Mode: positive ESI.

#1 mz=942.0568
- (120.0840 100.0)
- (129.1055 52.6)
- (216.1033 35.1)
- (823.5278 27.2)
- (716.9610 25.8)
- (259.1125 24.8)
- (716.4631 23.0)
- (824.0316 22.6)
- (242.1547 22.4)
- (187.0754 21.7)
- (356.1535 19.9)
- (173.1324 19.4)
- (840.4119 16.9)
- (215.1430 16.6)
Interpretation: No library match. No confident formula. Small ions: 173.1324 C13H17+. RT 399 s.

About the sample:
Organism or sample type: Homo sapiens
Instrument: maXis
Study design: Human gastrointestinal mucosal biopsies and stool were profiled by untargeted LC-MS metabolomics. Aqueous and organic extraction fractions were measured separately.
Sample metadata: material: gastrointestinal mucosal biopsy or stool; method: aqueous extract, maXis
Study: Human dataset
Tags: Human, Gastrointestinal tract
MassIVE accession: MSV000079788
